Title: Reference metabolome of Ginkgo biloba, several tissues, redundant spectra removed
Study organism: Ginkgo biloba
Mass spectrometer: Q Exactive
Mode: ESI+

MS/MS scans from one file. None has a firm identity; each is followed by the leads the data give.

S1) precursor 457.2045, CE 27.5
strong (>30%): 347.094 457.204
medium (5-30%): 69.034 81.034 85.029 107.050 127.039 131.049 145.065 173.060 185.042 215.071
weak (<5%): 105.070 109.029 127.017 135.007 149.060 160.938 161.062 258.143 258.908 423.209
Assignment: Low-mass fragments fit 145.065 C10H9O+, 131.049 C9H7O+, 127.039 C6H7O3+, 109.029 C6H5O2+, 107.050 C7H7O+, 105.070 C8H9+. Tentative formulas, best first: C20H34NaO10+ 0.32; C26H33O5S+ 0.24. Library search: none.

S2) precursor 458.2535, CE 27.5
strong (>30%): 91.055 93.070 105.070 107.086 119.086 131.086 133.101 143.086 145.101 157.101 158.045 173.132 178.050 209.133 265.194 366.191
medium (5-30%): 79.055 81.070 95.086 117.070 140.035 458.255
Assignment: Best ion formula, uncertain: C26H36NO6+.
Fragment ions: 79.055 = C6H7+; 81.070 = C6H9+; 91.055 = C7H7+; 93.070 = C7H9+; 95.086 = C7H11+; 105.070 = C8H9+; 107.086 = C8H11+; 117.070 = C9H9+; 119.086 = C9H11+; 131.086 = C10H11+; 133.101 = C10H13+; 140.035 = C6H6NO3+; 143.086 = C11H11+; 145.101 = C11H13+; 157.101 = C12H13+; 158.045 = C6H8NO4+; 173.132 = C13H17+; 178.050 = C9H8NO3+; 209.133 = C16H17+; 366.191 = C19H28NO6+; 458.255 = C26H36NO6+ precursor

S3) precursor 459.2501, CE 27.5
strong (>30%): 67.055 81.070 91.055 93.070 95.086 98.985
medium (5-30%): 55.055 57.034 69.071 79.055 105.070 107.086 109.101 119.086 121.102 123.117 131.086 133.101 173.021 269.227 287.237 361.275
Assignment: Tentatively the lipid LPA 20:4 (C23H39O7P, [M+H]+).
Fragment ions: 55.055 = C4H7+; 57.034 = C3H5O+; 67.055 = C5H7+; 69.071 = C5H9+; 79.055 = C6H7+; 81.070 = C6H9+; 91.055 = C7H7+; 93.070 = C7H9+; 95.086 = C7H11+; 98.985 = H4O4P+; 105.070 = C8H9+; 107.086 = C8H11+; 109.101 = C8H13+; 119.086 = C9H11+; 121.102 = C9H13+; 123.117 = C9H15+; 131.086 = C10H11+; 133.101 = C10H13+; 173.021 = C3H10O6P+; 269.227 = C20H29+; 287.237 = C20H31O+; 361.275 = C23H37O3+
